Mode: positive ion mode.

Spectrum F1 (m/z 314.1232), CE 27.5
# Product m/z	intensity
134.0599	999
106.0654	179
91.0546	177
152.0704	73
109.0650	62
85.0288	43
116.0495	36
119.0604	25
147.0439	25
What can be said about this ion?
Tentatively CNc1ccccc1C(=O)OC1OC(CO)C(O)C(O)C1O or a related isomer (C14H19NO7, [M+H]+). (p = 0.51).
Peak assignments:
- 85.0288 = C4H5O2+
- 91.0546 = C7H7+
- 106.0654 = C7H8N+
- 109.0650 = C7H9O+
- 134.0599 = C8H8NO+
- 152.0704 = C8H10NO2+
Possible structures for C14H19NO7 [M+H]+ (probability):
- CNc1ccccc1C(=O)OC1OC(CO)C(O)C(O)C1O (0.39)
- other (0.61)

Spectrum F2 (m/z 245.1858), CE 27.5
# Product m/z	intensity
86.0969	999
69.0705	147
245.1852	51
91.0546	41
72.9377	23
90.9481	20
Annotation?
Tentatively H-Leu-Ile-OH, CCC(C)C(NC(=O)C(N)CC(C)C)C(=O)O or a related isomer (C12H24N2O3, [M+H]+). Class: Carboxylic acids and derivatives. (p = 0.52).
Peak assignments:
- 69.0705 = C5H9+
- 86.0969 = C5H12N+
- 91.0546 = C7H7+
- 245.1852 = C12H25N2O3+ precursor
Possible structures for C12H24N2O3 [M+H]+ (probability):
- Isoleucylisoleucine, CCC(C)C(N)C(=O)NC(C(=O)O)C(C)CC (0.06)
- Leucylleucine, CC(C)CC(N)C(=O)NC(CC(C)C)C(=O)O (0.05)
- H-Leu-Ile-OH, CCC(C)C(NC(=O)C(N)CC(C)C)C(=O)O (0.05)
- H-Ile-Leu-OH, CCC(C)C(N)C(=O)NC(CC(C)C)C(=O)O (0.04)
- other (0.80)

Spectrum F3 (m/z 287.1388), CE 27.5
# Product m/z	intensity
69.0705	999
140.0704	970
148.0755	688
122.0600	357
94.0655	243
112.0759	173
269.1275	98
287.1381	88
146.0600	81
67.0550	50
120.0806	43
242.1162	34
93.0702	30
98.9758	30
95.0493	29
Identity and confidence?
Likely formula C16H18N2O3 ([M+H]+, ion C16H19N2O3+). (p = 0.73).
Peak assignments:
- 67.0550 = C5H7+
- 69.0705 = C5H9+
- 94.0655 = C6H8N+
- 112.0759 = C6H10NO+
- 120.0806 = C8H10N+
- 122.0600 = C7H8NO+
- 140.0704 = C7H10NO2+
- 146.0600 = C9H8NO+
- 148.0755 = C9H10NO+
- 287.1381 = C16H19N2O3+ precursor

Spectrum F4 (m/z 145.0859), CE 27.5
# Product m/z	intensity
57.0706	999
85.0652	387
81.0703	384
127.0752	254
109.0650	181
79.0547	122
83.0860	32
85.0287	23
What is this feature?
Likely formula C7H12O3 ([M+H]+, ion C7H13O3+). (p = 0.89).
Peak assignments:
- 57.0706 = C4H9+ loss of C3H4O3
- 79.0547 = C6H7+ loss of CH6O3
- 81.0703 = C6H9+ loss of CH2O2 + H2O
- 85.0652 = C5H9O+ loss of C2H4O2
- 109.0650 = C7H9O+ loss of 2 H2O
- 127.0752 = C7H11O2+ loss of H2O

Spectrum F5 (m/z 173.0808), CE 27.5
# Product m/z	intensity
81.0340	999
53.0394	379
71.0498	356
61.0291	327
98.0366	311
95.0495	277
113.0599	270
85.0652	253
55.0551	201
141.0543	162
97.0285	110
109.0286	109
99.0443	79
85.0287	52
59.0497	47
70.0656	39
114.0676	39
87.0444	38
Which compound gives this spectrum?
Likely formula C8H12O4 ([M+H]+, ion C8H13O4+). (p = 0.82).
Peak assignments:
- 53.0394 = C4H5+
- 55.0551 = C4H7+
- 59.0497 = C3H7O+
- 61.0291 = C2H5O2+
- 71.0498 = C4H7O+
- 81.0340 = C5H5O+ loss of C3H8O3
- 85.0287 = C4H5O2+ loss of C4H8O2
- 85.0652 = C5H9O+ loss of C3H4O3
- 95.0495 = C6H7O+ loss of C2H6O3
- 97.0285 = C5H5O2+ loss of C3H8O2
- 99.0443 = C5H7O2+ loss of C3H6O2
- 109.0286 = C6H5O2+ loss of C2H8O2
- 113.0599 = C6H9O2+ loss of C2H4O2
- 141.0543 = C7H9O3+ loss of CH4O
Possible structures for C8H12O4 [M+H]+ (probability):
- COC1C=CC(=O)C(C)(OC)O1 (in silico) (0.05)
- 4,6-dimethoxy-6-methyl-2H-pyran-5-one, COC1=CCOC(C)(OC)C1=O (0.04)
- 5-hydroxy-2,4-dimethoxy-5-methylcyclopent-2-en-1-one, COC1=CC(OC)C(C)(O)C1=O (0.03)
- other (0.88)

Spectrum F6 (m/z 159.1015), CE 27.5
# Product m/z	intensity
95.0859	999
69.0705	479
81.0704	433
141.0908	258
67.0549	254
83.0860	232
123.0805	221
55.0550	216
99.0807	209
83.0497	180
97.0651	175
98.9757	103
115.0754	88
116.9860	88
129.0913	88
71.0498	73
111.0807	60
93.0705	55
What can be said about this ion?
Likely formula C8H14O3 ([M+H]+, ion C8H15O3+). (p = 0.73).
Peak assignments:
- 55.0550 = C4H7+
- 67.0549 = C5H7+ loss of C3H8O3
- 69.0705 = C5H9+ loss of C3H6O3
- 71.0498 = C4H7O+ loss of C4H8O2
- 81.0704 = C6H9+ loss of C2H6O3
- 83.0497 = C5H7O+ loss of C3H8O2
- 83.0860 = C6H11+ loss of C2H4O3
- 93.0705 = C7H9+ loss of CH6O3
- 95.0859 = C7H11+ loss of CH2O2 + H2O
- 97.0651 = C6H9O+ loss of C2H6O2
- 99.0807 = C6H11O+ loss of C2H4O2
- 111.0807 = C7H11O+ loss of CH4O2
- 115.0754 = C6H11O2+ loss of C2H4O
- 123.0805 = C8H11O+ loss of 2 H2O
- 129.0913 = C7H13O2+ loss of CH2O
- 141.0908 = C8H13O2+ loss of H2O

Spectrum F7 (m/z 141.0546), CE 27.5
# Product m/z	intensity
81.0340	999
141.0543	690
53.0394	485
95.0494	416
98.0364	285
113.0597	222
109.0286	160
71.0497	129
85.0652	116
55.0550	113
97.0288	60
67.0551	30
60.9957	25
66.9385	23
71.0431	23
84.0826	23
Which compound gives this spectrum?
Likely formula C7H8O3 ([M+H]+, ion C7H9O3+). (p = 0.72).
Peak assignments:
- 53.0394 = C4H5+ loss of C3H4O3
- 55.0550 = C4H7+ loss of C3H2O3
- 71.0497 = C4H7O+ loss of C3H2O2
- 81.0340 = C5H5O+ loss of C2H4O2
- 85.0652 = C5H9O+ loss of C2O2
- 95.0494 = C6H7O+ loss of CH2O2
- 97.0288 = C5H5O2+ loss of C2H4O
- 109.0286 = C6H5O2+ loss of CH4O
- 113.0597 = C6H9O2+ loss of CO
- 141.0543 = C7H9O3+ precursor
Possible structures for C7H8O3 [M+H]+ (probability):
- COCc1ccc(C=O)o1 (0.20)
- 4-methoxycyclohex-4-ene-1,2-dione, COC1=CCC(=O)C(=O)C1 (0.04)
- 4-methoxycyclohex-4-ene-1,3-dione, COC1=CCC(=O)CC1=O (0.03)
- other (0.73)

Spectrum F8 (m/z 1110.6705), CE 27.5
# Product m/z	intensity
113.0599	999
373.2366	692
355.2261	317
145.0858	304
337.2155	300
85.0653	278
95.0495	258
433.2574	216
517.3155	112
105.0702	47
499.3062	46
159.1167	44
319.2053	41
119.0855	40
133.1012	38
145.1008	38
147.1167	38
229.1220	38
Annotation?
Low-mass fragments fit 145.0858 C7H13O3+, 113.0599 C6H9O2+, 95.0495 C6H7O+, 85.0653 C5H9O+.

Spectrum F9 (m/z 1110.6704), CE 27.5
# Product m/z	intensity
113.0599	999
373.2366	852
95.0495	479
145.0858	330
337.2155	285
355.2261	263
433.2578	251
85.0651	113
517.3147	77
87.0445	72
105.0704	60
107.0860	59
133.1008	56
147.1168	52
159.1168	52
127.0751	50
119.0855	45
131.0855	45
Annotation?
Low-mass fragments fit 159.1168 C12H15+, 147.1168 C11H15+, 145.0858 C7H13O3+, 133.1008 C10H13+, 113.0599 C6H9O2+, 107.0860 C8H11+, 105.0704 C8H9+, 95.0495 C6H7O+, 87.0445 C4H7O2+, 85.0651 C5H9O+.

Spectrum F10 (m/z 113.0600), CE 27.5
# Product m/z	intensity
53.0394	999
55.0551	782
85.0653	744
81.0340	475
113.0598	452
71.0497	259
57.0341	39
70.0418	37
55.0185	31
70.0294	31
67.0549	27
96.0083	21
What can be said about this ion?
Likely formula C6H8O2 ([M+H]+, ion C6H9O2+). (p = 0.74).
Peak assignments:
- 53.0394 = C4H5+ loss of C2H4O2
- 55.0551 = C4H7+ loss of C2H2O2
- 71.0497 = C4H7O+ loss of C2H2O
- 81.0340 = C5H5O+ loss of CH4O
- 85.0653 = C5H9O+ loss of CO
- 113.0598 = C6H9O2+ precursor

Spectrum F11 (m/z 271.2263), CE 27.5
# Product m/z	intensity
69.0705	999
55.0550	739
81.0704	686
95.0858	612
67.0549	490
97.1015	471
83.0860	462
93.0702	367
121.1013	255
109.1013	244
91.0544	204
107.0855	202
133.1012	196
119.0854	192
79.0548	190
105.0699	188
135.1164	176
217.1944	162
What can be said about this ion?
Ion formula C16H31O3+; adduct and structure open. (p = 1.00).
Peak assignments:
- 55.0550 = C4H7+
- 67.0549 = C5H7+
- 69.0705 = C5H9+
- 79.0548 = C6H7+
- 81.0704 = C6H9+
- 83.0860 = C6H11+
- 91.0544 = C7H7+
- 93.0702 = C7H9+
- 95.0858 = C7H11+
- 97.1015 = C7H13+
- 105.0699 = C8H9+
- 107.0855 = C8H11+
- 109.1013 = C8H13+
- 119.0854 = C9H11+
- 121.1013 = C9H13+
- 133.1012 = C10H13+
- 135.1164 = C10H15+
- 217.1944 = C16H25+ loss of 3 H2O

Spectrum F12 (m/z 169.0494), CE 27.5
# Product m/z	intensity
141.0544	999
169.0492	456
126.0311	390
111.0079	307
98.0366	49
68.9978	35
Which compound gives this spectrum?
[M+H]+ of C8H8O4; best candidate, uncertain: 2,6-Dimethoxyquinone, COC1=CC(=O)C=C(OC)C1=O. Class: Organooxygen compounds. (p = 0.58).
Peak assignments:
- 111.0079 = C5H3O3+ loss of C3H6O
- 126.0311 = C6H6O3+•
- 141.0544 = C7H9O3+ loss of CO
- 169.0492 = C8H9O4+ precursor
Possible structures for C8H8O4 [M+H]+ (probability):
- 2,6-Dimethoxyquinone, COC1=CC(=O)C=C(OC)C1=O (0.58)
- 2,5-Dimethoxy-1,4-benzoquinone, COC1=CC(=O)C(OC)=CC1=O (0.14)
- 4,5-dimethoxycyclohexa-3,5-diene-1,2-dione, COC1=CC(=O)C(=O)C=C1OC (0.05)
- 3,5-dimethoxycyclohexa-3,5-diene-1,2-dione, COC1=CC(=O)C(=O)C(OC)=C1 (0.04)
- other (0.19)

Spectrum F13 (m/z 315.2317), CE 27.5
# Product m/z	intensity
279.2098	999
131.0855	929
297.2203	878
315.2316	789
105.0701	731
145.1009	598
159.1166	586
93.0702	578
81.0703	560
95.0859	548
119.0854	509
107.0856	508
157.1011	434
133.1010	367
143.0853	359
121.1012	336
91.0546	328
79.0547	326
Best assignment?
Ion formula C21H31O2+; adduct and structure open. (p = 1.00).
Peak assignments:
- 79.0547 = C6H7+
- 81.0703 = C6H9+
- 91.0546 = C7H7+
- 93.0702 = C7H9+
- 95.0859 = C7H11+
- 105.0701 = C8H9+
- 107.0856 = C8H11+
- 119.0854 = C9H11+
- 121.1012 = C9H13+
- 131.0855 = C10H11+
- 133.1010 = C10H13+
- 143.0853 = C11H11+
- 145.1009 = C11H13+
- 157.1011 = C12H13+
- 159.1166 = C12H15+
- 315.2316 = C21H31O2+ precursor

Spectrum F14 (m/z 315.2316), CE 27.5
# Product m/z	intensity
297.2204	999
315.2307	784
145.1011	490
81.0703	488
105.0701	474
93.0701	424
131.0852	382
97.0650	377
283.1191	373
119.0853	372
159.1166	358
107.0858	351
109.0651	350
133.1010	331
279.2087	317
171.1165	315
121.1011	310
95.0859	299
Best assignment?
Ion formula C21H31O2+; adduct and structure open. Class: Steroids and steroid derivatives. (p = 1.00).
Peak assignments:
- 81.0703 = C6H9+
- 93.0701 = C7H9+
- 95.0859 = C7H11+
- 97.0650 = C6H9O+
- 105.0701 = C8H9+
- 107.0858 = C8H11+
- 109.0651 = C7H9O+
- 119.0853 = C9H11+
- 121.1011 = C9H13+
- 131.0852 = C10H11+
- 133.1010 = C10H13+
- 145.1011 = C11H13+
- 159.1166 = C12H15+
- 171.1165 = C13H15+
- 315.2307 = C21H31O2+ precursor
Possible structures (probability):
- 16-Dehydropregnenolone, CC(=O)C1=CCC2C3CC=C4CC(O)CCC4(C)C3CCC12C as [M+H]+ (0.17)
- Alfaxalone, CC(=O)C1CCC2C3CCC4CC(O)CCC4(C)C3C(=O)CC12C as [M+H-H2O]+ (0.13)
- 7alpha-hydroxypregnenolone, CC(=O)C1CCC2C3C(O)C=C4CC(O)CCC4(C)C3CCC12C as [M+H-H2O]+ (0.08)
- CC(=O)C1CCC2C3CC(O)C4CC(O)CCC4(C)C3=CCC12C as [M+H-H2O]+ (0.03)
- other (0.59)

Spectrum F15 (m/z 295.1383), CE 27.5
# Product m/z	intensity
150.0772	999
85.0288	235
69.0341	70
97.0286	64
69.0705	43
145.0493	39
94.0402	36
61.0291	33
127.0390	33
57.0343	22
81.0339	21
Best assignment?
Likely formula C12H22O8 ([M+H]+, ion C12H23O8+). Much of the strong signal is not assigned to this ion.

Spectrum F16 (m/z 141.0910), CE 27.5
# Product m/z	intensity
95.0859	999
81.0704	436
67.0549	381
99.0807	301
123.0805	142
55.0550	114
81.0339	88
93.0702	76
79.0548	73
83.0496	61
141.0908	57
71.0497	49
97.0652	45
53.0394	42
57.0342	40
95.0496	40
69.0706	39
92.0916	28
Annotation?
Likely formula C8H12O2 ([M+H]+, ion C8H13O2+). (p = 0.79).
Peak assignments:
- 53.0394 = C4H5+ loss of C4H8O2
- 55.0550 = C4H7+ loss of C4H6O2
- 57.0342 = C3H5O+ loss of C5H8O
- 67.0549 = C5H7+ loss of C3H6O2
- 71.0497 = C4H7O+ loss of C4H6O
- 79.0548 = C6H7+ loss of C2H6O2
- 81.0339 = C5H5O+ loss of C3H8O
- 81.0704 = C6H9+ loss of C2H4O2
- 83.0496 = C5H7O+ loss of C3H6O
- 93.0702 = C7H9+ loss of CH4O2
- 95.0496 = C6H7O+ loss of C2H6O
- 95.0859 = C7H11+ loss of CH2O2
- 97.0652 = C6H9O+ loss of C2H4O
- 99.0807 = C6H11O+ loss of C2H2O
- 123.0805 = C8H11O+ loss of H2O
- 141.0908 = C8H13O2+ precursor

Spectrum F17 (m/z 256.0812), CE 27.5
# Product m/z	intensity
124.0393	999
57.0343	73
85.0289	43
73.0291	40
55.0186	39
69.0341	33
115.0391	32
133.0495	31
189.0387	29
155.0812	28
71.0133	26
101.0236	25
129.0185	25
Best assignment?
Likely ribosylnicotinic acid, O=C([O-])c1ccc[n+](C2OC(CO)C(O)C2O)c1 (C11H14NO6, [M]+). Class: Organooxygen compounds. (p = 0.82).
Peak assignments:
- 57.0343 = C3H5O+
- 73.0291 = C3H5O2+
- 85.0289 = C4H5O2+
- 124.0393 = C6H6NO2+ from *[n+]1cccc(C(=O)[O-])c1
Possible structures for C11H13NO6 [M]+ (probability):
- ribosylnicotinic acid, O=C([O-])c1ccc[n+](C2OC(CO)C(O)C2O)c1 (0.82)
- other (0.18)

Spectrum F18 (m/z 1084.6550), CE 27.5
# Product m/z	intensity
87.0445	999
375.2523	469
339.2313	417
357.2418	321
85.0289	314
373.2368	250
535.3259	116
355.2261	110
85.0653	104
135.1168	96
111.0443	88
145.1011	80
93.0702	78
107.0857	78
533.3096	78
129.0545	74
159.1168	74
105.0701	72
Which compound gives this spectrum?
Low-mass fragments fit 159.1168 C12H15+, 145.1011 C11H13+, 135.1168 C10H15+, 129.0545 C6H9O3+, 111.0443 C6H7O2+, 107.0857 C8H11+, 105.0701 C8H9+, 93.0702 C7H9+, 87.0445 C4H7O2+, 85.0653 C5H9O+, 85.0289 C4H5O2+.

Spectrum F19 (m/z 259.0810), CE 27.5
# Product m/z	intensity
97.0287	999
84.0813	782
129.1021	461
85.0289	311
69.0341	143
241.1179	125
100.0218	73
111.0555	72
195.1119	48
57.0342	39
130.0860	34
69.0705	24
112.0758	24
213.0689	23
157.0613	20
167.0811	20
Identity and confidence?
Losses from the precursor: C6H10O5 to 97.0287. Low-mass fragments fit 111.0555 C5H7N2O+, 97.0287 C5H5O2+, 85.0289 C4H5O2+, 84.0813 C5H10N+. Possible markers: 84.0813 (lysine or pipecolate immonium).

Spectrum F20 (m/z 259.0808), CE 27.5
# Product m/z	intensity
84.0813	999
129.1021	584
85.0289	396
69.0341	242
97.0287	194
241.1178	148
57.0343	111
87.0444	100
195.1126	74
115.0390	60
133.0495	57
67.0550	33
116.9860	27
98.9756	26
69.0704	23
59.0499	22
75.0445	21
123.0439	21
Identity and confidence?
Losses from the precursor: C6H10O5 to 97.0287. Low-mass fragments fit 133.0495 C5H9O4+, 115.0390 C5H7O3+, 97.0287 C5H5O2+, 87.0444 C4H7O2+, 85.0289 C4H5O2+, 84.0813 C5H10N+. Possible markers: 84.0813 (lysine or pipecolate immonium).

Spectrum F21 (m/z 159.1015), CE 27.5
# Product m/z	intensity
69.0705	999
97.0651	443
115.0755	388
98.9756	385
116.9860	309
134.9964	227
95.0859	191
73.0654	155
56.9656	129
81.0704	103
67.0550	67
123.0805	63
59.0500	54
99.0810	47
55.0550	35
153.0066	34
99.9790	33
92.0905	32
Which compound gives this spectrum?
Likely formula C8H14O3 ([M+H]+, ion C8H15O3+). (p = 0.89).
Peak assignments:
- 59.0500 = C3H7O+
- 67.0550 = C5H7+ loss of C3H8O3
- 69.0705 = C5H9+ loss of C3H6O3
- 73.0654 = C4H9O+ loss of C4H6O2
- 81.0704 = C6H9+ loss of C2H6O3
- 95.0859 = C7H11+ loss of CH2O2 + H2O
- 97.0651 = C6H9O+ loss of C2H6O2
- 99.0810 = C6H11O+ loss of C2H4O2
- 115.0755 = C6H11O2+ loss of C2H4O
- 123.0805 = C8H11O+ loss of 2 H2O

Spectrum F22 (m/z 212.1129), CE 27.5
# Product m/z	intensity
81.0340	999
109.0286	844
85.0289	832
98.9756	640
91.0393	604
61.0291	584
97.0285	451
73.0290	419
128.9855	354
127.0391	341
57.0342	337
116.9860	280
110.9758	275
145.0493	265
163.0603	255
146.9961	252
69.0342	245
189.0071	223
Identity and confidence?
Tentatively Quebrachitol, COC1C(O)C(O)C(O)C(O)C1O or a related isomer (C7H14O6, [M+NH4]+). (p = 0.69).
Peak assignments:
- 57.0342 = C3H5O+
- 61.0291 = C2H5O2+
- 69.0342 = C4H5O+
- 73.0290 = C3H5O2+
- 81.0340 = C5H5O+
- 85.0289 = C4H5O2+
- 91.0393 = C3H7O3+
- 97.0285 = C5H5O2+
- 109.0286 = C6H5O2+
- 127.0391 = C6H7O3+ loss of CH11NO3
- 145.0493 = C6H9O4+ loss of CH9NO2
- 163.0603 = C6H11O5+ loss of CH7NO
Possible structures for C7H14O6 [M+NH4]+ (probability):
- Quebrachitol, COC1C(O)C(O)C(O)C(O)C1O (0.38)
- other (0.62)

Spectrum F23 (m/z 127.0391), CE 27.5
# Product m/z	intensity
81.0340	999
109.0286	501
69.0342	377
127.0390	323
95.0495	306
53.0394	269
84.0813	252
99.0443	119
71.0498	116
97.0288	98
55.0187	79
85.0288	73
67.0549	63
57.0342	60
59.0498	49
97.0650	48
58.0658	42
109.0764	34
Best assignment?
Losses from the precursor: H2O to 109.0286, CO to 99.0443, CH2O2 to 81.0340, C2H2O3 to 53.0394. Low-mass fragments fit 109.0286 C6H5O2+, 99.0443 C5H7O2+, 97.0288 C5H5O2+, 95.0495 C6H7O+, 85.0288 C4H5O2+, 81.0340 C5H5O+.

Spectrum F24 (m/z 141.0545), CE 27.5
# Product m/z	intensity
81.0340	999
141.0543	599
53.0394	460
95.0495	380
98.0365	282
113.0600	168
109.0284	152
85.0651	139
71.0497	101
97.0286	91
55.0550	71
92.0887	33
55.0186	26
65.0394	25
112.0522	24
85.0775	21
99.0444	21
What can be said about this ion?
Likely formula C7H8O3 ([M+H]+, ion C7H9O3+). (p = 0.73).
Peak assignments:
- 53.0394 = C4H5+ loss of C3H4O3
- 55.0550 = C4H7+ loss of C3H2O3
- 71.0497 = C4H7O+ loss of C3H2O2
- 81.0340 = C5H5O+ loss of C2H4O2
- 85.0651 = C5H9O+ loss of C2O2
- 95.0495 = C6H7O+ loss of CH2O2
- 97.0286 = C5H5O2+ loss of C2H4O
- 109.0284 = C6H5O2+ loss of CH4O
- 113.0600 = C6H9O2+ loss of CO
- 141.0543 = C7H9O3+ precursor

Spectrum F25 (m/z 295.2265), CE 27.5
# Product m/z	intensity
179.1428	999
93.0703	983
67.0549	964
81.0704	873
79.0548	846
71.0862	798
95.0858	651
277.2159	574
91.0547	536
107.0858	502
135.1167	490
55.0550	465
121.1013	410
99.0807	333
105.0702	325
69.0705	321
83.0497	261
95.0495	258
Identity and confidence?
Tentatively the lipid FA 18:3;O (C18H30O3, [M+H]+). (p = 0.54).
Peak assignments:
- 55.0550 = C4H7+
- 67.0549 = C5H7+
- 69.0705 = C5H9+
- 71.0862 = C5H11+
- 79.0548 = C6H7+
- 81.0704 = C6H9+
- 83.0497 = C5H7O+
- 91.0547 = C7H7+
- 93.0703 = C7H9+
- 95.0495 = C6H7O+
- 95.0858 = C7H11+
- 99.0807 = C6H11O+
- 105.0702 = C8H9+
- 107.0858 = C8H11+
- 121.1013 = C9H13+
- 135.1167 = C10H15+
- 179.1428 = C12H19O+
- 277.2159 = C18H29O2+ loss of H2O

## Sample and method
Species named by the depositors: Crataegus pinnatifida
Instrument: Q Exactive
Study: Reference metabolome of Crataegus pinnatifida, several tissues, redundant spectra removed
